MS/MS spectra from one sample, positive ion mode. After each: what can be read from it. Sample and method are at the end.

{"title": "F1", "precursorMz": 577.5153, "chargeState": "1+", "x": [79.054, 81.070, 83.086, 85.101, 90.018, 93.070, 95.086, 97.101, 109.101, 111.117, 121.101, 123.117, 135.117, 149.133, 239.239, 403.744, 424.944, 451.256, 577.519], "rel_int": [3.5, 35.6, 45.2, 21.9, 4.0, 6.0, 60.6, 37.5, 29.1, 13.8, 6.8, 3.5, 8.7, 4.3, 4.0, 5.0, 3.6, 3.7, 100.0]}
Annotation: Low-mass fragments fit 149.133 C11H17+, 135.117 C10H15+, 123.117 C9H15+, 121.101 C9H13+, 111.117 C8H15+, 109.101 C8H13+, 97.101 C7H13+, 95.086 C7H11+, 93.070 C7H9+, 85.101 C6H13+, 83.086 C6H11+, 81.070 C6H9+, 79.054 C6H7+. tR 5.2 min.

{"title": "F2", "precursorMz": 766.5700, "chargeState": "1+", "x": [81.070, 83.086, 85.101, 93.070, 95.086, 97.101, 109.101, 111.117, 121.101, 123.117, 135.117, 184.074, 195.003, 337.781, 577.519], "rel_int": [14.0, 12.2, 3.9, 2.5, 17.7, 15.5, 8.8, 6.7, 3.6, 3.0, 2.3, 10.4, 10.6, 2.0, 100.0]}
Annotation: Low-mass fragments fit 111.117 C8H15+, 109.101 C8H13+, 97.101 C7H13+, 95.086 C7H11+, 83.086 C6H11+, 81.070 C6H9+. tR 5.2 min.

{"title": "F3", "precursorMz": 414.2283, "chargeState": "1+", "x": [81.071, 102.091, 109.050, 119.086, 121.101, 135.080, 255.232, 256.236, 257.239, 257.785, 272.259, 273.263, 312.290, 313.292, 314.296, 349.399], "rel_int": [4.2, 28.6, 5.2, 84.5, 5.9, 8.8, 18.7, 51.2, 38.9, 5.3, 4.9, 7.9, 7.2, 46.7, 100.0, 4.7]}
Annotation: Ion formula probably C24H32NO5+. tR 5.3 min.

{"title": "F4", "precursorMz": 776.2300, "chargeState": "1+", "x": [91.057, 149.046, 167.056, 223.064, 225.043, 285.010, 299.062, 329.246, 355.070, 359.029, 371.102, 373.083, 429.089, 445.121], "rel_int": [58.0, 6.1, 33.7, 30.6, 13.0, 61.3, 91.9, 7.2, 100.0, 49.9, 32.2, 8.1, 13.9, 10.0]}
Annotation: Likely siloxane background ion. Confidence 0.95. tR 6.3 min.

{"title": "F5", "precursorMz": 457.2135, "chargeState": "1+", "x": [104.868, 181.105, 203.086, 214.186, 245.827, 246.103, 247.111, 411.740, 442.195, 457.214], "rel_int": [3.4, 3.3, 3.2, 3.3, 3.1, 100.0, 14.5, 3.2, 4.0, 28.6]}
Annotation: [M+H]+ of C29H24N6; best candidate, uncertain: Sudan Black B, CC1(C)Nc2cccc3c(N=Nc4ccc(N=Nc5ccccc5)c5ccccc45)ccc(c23)N1. Confidence 0.67. tR 5.9 min.
Peak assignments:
  457.214: C29H25N6+ (precursor)
  247.111: C16H13N3+•
  246.103: C16H12N3+
Possible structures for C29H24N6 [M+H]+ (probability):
  0.67 Sudan Black B, CC1(C)Nc2cccc3c(N=Nc4ccc(N=Nc5ccccc5)c5ccccc45)ccc(c23)N1
  0.08 CC1(C)Nc2cccc3ccc(N=Nc4ccc(N=Nc5ccccc5)c5ccccc45)c(c23)N1
  0.25 other

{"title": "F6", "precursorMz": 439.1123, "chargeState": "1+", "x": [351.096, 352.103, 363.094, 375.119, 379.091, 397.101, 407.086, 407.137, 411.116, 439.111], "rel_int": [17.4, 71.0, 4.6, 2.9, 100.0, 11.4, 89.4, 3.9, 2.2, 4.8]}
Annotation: C20H20N2NaO8+; most likely C20H20N2O8 as [M+Na]+. No structure assigned. Another ion of the same compound would help confirm this. Confidence 0.87. tR 3.0 min.
Peak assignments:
  439.111: C20H20N2NaO8+ (precursor)
  407.086: C19H16N2NaO7+ (CH4O lost)
  397.101: C18H18N2NaO7+ (C2H2O lost)
  379.091: C18H16N2NaO6+ (C2H4O2 lost)
  352.103: C16H18NO8+ (C4H2NNa lost)
  351.096: C17H16N2NaO5+ (C3H4O3 lost)

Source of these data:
Source: Cucumis melo (melon)
Acquired on: Q Exactive
Material: leaves
Treatment: Bacillus subtilis triple mutant alone
Time: 5 days
Study: bacterized leaves
